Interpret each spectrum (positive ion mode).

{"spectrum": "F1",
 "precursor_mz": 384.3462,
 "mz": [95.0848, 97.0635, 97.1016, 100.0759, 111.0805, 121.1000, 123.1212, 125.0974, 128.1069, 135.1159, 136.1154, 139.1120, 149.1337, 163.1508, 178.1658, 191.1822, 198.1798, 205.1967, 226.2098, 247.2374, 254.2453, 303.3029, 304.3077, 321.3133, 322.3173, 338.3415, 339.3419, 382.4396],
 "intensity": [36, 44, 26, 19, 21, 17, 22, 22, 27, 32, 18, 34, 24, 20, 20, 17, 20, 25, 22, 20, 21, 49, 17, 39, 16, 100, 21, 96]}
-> Ion formula probably C23H46NO3+. Retention time: 8.8 min.
Peak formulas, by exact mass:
  338.3415 C22H44NO+ (loss of CH2O2)
  321.3133 C22H41O+ (loss of CH5NO2)
  303.3029 C22H39+ (loss of CH7NO3)
  254.2453 C16H32NO+
  205.1967 C15H25+
  149.1337 C11H17+
  139.1120 C9H15O+
  135.1159 C10H15+
  128.1069 C7H14NO+
  125.0974 C8H13O+
  121.1000 C9H13+
  111.0805 C7H11O+
  100.0759 C5H10NO+
  97.1016 C7H13+
  97.0635 C6H9O+
  95.0848 C7H11+

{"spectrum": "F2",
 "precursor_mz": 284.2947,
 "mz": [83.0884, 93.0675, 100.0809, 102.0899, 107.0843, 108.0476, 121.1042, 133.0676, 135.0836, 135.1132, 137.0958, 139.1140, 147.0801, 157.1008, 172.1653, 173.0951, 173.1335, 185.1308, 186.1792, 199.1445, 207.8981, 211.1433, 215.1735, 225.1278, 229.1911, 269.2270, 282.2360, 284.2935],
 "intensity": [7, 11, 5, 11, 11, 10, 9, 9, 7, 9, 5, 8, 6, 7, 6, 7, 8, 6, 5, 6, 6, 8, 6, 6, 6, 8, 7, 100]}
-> Ion formula probably C18H38NO+. Retention time: 8.8 min.

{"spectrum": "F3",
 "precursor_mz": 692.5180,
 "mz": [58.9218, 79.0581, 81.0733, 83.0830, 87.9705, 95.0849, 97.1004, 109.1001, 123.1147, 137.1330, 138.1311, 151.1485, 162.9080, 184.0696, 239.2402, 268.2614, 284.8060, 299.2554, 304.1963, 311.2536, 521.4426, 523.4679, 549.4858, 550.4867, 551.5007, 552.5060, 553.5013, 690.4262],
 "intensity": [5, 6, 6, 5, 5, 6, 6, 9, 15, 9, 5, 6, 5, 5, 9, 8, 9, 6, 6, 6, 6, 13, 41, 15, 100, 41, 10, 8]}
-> Ion formula probably C37H75NO8P+. Likely class: Glycerophospholipids. Retention time: 8.9 min.
Peak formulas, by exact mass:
  551.5007 C35H67O4+
  299.2554 C18H35O3+
  268.2614 C17H34NO+
  151.1485 C11H19+
  137.1330 C10H17+
  109.1001 C8H13+
  97.1004 C7H13+
  95.0849 C7H11+

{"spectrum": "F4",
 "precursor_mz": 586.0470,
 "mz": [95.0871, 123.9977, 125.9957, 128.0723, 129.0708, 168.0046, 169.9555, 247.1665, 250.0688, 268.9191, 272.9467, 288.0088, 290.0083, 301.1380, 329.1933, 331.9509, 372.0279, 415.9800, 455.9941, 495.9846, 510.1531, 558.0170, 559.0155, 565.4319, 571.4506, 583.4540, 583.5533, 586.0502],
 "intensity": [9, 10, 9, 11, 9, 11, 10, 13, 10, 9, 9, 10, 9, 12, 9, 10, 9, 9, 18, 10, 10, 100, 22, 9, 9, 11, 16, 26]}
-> Precursor loses C2H4 to 558.0170. By mass alone: 128.0723 C6H10NO2+, 95.0871 C7H11+. No confident formula. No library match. Retention time: 8.9 min.

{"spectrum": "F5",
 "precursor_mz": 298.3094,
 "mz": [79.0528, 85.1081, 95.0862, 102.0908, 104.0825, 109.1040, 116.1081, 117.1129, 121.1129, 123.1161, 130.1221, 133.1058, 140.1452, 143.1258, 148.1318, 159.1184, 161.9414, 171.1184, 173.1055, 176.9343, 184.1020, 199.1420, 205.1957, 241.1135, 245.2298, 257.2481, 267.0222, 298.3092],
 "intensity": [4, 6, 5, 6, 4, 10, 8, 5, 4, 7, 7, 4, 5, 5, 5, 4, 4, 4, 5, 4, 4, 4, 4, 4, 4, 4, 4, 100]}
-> Ion formula probably C19H40NO+. Retention time: 9.0 min.

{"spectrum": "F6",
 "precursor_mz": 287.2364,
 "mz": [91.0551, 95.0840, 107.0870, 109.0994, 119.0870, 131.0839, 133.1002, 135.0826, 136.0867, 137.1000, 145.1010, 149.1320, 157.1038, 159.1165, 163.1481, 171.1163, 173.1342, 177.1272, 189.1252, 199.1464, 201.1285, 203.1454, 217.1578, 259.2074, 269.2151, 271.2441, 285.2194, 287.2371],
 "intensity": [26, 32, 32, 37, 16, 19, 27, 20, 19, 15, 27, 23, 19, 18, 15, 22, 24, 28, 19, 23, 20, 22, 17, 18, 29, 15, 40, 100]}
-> Composition C20H31O+; not identified further. Retention time: 9.1 min.
Structure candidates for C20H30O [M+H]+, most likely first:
  Ferruginol, CC(C)c1cc2c(cc1O)C1(C)CCCC(C)(C)C1CC2: 0.12
  not listed: 0.88
Peak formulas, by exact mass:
  287.2371 C20H31O+ (precursor)
  259.2074 C18H27O+ (loss of C2H4)
  217.1578 C15H21O+ (loss of C5H10)
  203.1454 C14H19O+ (loss of C6H12)
  201.1285 C14H17O+ (loss of C6H14)
  199.1464 C15H19+ (loss of C5H12O)
  177.1272 C12H17O+
  173.1342 C13H17+
  171.1163 C13H15+
  163.1481 C12H19+
  159.1165 C12H15+
  149.1320 C11H17+
  145.1010 C11H13+
  133.1002 C10H13+
  131.0839 C10H11+
  119.0870 C9H11+
  109.0994 C8H13+
  107.0870 C8H11+
  95.0840 C7H11+
  91.0551 C7H7+

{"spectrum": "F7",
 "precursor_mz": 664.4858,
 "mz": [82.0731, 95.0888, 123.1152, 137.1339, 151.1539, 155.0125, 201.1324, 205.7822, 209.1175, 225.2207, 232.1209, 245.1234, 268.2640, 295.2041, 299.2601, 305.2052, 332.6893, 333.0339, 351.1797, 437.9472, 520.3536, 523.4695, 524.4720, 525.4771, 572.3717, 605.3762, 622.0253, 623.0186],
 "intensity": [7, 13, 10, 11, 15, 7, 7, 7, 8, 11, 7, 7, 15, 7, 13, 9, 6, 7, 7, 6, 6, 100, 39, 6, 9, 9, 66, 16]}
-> Likely formula C35H70NO8P ([M+H]+, ion C35H71NO8P+). Likely class: Glycerophospholipids. Retention time: 9.2 min.
Peak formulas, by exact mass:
  523.4695 C33H63O4+
  299.2601 C18H35O3+
  268.2640 C17H34NO+
  225.2207 C15H29O+
  209.1175 C12H17O3+
  137.1339 C10H17+
  123.1152 C9H15+

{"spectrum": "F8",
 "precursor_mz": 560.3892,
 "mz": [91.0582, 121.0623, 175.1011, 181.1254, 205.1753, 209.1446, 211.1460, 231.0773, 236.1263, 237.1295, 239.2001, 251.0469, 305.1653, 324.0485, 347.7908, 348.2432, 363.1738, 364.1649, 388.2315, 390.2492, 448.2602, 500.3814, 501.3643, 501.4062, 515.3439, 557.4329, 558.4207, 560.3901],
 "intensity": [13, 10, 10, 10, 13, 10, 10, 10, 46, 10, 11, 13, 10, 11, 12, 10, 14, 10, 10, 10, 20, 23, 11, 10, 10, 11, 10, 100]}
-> Ion formula probably C31H55NNaO6+. This scan alone may not settle the call. Retention time: 9.4 min.

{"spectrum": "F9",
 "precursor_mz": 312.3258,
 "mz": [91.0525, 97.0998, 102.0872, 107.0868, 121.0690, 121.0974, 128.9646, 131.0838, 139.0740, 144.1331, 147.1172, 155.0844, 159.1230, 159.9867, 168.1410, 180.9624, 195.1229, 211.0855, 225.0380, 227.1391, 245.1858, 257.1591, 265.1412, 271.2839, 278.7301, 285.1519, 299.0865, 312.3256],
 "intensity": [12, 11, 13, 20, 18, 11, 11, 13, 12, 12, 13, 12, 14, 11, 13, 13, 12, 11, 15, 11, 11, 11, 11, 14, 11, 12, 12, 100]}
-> Ion formula probably C20H42NO+. This scan alone may not settle the call. Some main peaks are unassigned, so the spectrum may be mixed. Retention time: 9.5 min.

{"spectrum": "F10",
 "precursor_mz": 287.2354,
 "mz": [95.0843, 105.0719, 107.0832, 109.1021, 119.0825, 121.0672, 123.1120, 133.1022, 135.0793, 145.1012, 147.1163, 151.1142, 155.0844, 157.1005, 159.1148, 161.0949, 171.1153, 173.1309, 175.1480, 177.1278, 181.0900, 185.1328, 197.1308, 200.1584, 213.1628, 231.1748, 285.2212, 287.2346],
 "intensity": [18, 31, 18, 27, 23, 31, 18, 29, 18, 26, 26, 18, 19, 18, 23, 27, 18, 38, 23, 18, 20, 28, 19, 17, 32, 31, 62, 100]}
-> Composition C20H31O+; not identified further. Retention time: 9.6 min.
Peak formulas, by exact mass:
  287.2346 C20H31O+ (precursor)
  231.1748 C16H23O+ (loss of C4H8)
  213.1628 C16H21+ (loss of C4H10O)
  185.1328 C14H17+
  177.1278 C12H17O+
  175.1480 C13H19+
  173.1309 C13H17+
  171.1153 C13H15+
  161.0949 C11H13O+
  157.1005 C12H13+
  155.0844 C12H11+
  147.1163 C11H15+
  145.1012 C11H13+
  135.0793 C9H11O+
  133.1022 C10H13+
  109.1021 C8H13+
  95.0843 C7H11+

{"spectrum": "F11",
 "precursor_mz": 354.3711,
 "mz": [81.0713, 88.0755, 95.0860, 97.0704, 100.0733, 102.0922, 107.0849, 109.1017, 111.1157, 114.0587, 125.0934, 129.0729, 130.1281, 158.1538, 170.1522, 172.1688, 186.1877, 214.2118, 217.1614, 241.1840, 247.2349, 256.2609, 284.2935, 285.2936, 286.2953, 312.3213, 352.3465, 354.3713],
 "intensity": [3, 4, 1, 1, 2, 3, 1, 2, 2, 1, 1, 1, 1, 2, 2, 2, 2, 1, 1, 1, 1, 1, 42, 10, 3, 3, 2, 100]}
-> Tentatively amylamine-C18:0, CCCCCCCCCCCCCCCCCC(=O)NCCCCC or a related isomer (C23H47NO, [M+H]+). Retention time: 9.8 min.
Structure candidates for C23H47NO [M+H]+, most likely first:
  amylamine-C18:0, CCCCCCCCCCCCCCCCCC(=O)NCCCCC: 0.14
  N-(3-methylbutyl)octadecanamide, CCCCCCCCCCCCCCCCCC(=O)NCCC(C)C: 0.09
  not listed: 0.77
Peak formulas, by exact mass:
  354.3713 C23H48NO+ (precursor)
  284.2935 C18H38NO+ (loss of C5H10)
  172.1688 C10H22NO+
  170.1522 C10H20NO+
  158.1538 C9H20NO+
  111.1157 C8H15+
  109.1017 C8H13+
  102.0922 C5H12NO+
  88.0755 C4H10NO+
  81.0713 C6H9+

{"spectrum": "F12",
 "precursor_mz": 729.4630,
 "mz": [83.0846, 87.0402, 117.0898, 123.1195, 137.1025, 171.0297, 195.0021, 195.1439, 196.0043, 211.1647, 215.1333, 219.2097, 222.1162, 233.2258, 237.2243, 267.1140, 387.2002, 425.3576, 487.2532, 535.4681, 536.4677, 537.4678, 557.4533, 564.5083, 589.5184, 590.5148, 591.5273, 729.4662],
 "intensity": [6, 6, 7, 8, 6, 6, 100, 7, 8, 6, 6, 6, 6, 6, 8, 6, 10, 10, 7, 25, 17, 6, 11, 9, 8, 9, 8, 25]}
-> Ion formula probably C37H71NaO10P+. Retention time: 10.0 min.
Peak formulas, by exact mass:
  729.4662 C37H71NaO10P+ (precursor)
  589.5184 C36H70NaO4+
  237.2243 C16H29O+
  211.1647 C11H24NaO2+
  195.0021 C3H9NaO6P+
  171.0297 C7H7O5+
  117.0898 C6H13O2+
  83.0846 C6H11+

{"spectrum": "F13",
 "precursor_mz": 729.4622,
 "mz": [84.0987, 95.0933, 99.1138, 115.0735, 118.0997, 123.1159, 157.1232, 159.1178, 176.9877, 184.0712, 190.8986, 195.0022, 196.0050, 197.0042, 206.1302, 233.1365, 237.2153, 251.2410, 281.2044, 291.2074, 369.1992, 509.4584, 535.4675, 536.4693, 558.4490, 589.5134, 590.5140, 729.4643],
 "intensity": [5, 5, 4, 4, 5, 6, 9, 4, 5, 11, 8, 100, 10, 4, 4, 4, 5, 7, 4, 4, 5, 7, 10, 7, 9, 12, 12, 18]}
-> Ion formula probably C37H71NaO10P+. Retention time: 10.0 min.
Peak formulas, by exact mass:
  729.4643 C37H71NaO10P+ (precursor)
  233.1365 C11H21O5+
  195.0022 C3H9NaO6P+
  159.1178 C12H15+
  157.1232 C9H17O2+

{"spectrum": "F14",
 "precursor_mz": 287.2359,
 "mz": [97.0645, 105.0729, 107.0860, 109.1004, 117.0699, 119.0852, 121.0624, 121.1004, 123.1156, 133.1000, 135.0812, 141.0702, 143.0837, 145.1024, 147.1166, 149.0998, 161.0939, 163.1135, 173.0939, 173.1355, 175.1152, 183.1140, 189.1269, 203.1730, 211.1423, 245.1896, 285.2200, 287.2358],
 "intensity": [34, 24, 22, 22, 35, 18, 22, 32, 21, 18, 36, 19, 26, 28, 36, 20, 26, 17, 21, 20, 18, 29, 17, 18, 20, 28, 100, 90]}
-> Ion formula probably C20H31O+. Retention time: 10.1 min.
Peak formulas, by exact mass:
  287.2358 C20H31O+ (precursor)
  245.1896 C17H25O+ (loss of C3H6)
  189.1269 C13H17O+ (loss of C7H14)
  163.1135 C11H15O+
  147.1166 C11H15+
  145.1024 C11H13+
  143.0837 C11H11+
  141.0702 C11H9+
  135.0812 C9H11O+
  133.1000 C10H13+
  123.1156 C9H15+
  121.1004 C9H13+
  119.0852 C9H11+
  117.0699 C9H9+
  109.1004 C8H13+
  107.0860 C8H11+
  97.0645 C6H9O+

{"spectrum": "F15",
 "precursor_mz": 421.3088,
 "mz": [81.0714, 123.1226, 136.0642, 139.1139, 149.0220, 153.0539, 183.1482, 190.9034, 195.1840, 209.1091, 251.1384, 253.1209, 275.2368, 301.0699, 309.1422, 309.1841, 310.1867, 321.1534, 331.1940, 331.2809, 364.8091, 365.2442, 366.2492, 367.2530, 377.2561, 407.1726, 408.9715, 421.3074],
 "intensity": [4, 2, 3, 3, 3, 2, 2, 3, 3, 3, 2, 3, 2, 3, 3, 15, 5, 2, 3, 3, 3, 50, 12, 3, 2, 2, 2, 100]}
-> Precursor loses C4H8 to 365.2442. By mass alone: 81.0714 C6H9+. Tentative formulas, best first: C22H46O5P+ (score 0.10, explains 57%). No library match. Retention time: 10.2 min.

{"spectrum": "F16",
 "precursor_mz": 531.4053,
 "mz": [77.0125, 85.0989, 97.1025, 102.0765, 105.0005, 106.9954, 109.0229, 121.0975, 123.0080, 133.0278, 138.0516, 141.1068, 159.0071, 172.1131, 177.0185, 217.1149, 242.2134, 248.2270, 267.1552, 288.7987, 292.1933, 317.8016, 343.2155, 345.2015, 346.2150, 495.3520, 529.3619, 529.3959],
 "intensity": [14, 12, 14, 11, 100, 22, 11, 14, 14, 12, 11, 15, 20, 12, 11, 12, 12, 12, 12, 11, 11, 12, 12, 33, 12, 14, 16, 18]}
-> Ion formula probably C30H59O5S+. Retention time: 10.3 min.

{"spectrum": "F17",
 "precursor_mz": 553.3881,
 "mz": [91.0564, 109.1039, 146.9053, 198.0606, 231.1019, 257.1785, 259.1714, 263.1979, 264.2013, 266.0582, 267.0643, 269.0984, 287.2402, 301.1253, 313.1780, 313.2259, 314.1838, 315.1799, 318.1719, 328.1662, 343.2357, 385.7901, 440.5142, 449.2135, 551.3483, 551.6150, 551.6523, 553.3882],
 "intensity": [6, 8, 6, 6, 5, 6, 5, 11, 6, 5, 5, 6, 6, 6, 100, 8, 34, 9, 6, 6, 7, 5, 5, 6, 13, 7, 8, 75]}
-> Tentatively vitamin e succinate, Cc1c(C)c2c(c(C)c1OC(=O)CCC(=O)O)CCC(C)(CCCC(C)CCCC(C)CCCC(C)C)O2 or a related isomer (C33H54O5, [M+Na]+). This scan alone may not settle the call. Retention time: 10.3 min.
Structure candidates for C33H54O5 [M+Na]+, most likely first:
  vitamin e succinate, Cc1c(C)c2c(c(C)c1OC(=O)CCC(=O)O)CCC(C)(CCCC(C)CCCC(C)CCCC(C)C)O2: 0.57
  CC(=O)Oc1c(C)c(C)c2c(c1C)CC(OC(C)=O)C(C)(CCCC(C)CCCC(C)CCCC(C)C)O2: 0.09
  CC(=O)OCC(=O)Oc1c(C)c(C)c2c(c1C)CCC(C)(CCCC(C)CCCC(C)CCCC(C)C)O2: 0.04
  not listed: 0.30
Peak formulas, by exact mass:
  553.3882 C33H54NaO5+ (precursor)
  287.2402 C20H31O+
  259.1714 C17H23O2+

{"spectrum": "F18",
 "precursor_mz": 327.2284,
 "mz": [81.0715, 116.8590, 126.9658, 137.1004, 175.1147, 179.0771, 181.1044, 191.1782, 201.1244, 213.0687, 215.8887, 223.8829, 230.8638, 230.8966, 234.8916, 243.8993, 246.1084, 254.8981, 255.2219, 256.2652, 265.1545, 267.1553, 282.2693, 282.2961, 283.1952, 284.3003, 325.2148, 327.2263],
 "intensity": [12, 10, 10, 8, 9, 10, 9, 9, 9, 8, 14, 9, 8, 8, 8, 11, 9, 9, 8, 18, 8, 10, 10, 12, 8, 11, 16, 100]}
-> Ion formula probably C20H32NaO2+. This ion alone may not settle the call. Retention time: 10.5 min.

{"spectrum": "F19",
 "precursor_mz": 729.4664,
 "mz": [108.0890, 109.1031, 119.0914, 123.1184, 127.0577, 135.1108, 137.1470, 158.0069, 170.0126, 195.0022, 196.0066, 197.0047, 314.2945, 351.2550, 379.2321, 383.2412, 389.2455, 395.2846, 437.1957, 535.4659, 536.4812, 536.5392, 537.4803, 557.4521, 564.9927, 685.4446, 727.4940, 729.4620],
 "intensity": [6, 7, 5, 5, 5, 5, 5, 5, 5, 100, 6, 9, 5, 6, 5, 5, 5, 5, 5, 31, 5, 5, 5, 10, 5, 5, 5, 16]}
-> Likely formula C37H71O10P ([M+Na]+, ion C37H71NaO10P+). Retention time: 10.5 min.
Peak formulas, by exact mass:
  195.0022 C3H9NaO6P+
  123.1184 C9H15+
  109.1031 C8H13+

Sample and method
Source given for the study: environmental samples
Instrument: maXis
Preparation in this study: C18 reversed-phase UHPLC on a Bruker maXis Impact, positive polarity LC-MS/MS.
Setting: cave
Material: bacterial isolate
Data set: Cave Bacteria Metabolic Profiling
Keywords: Cave Bacteria
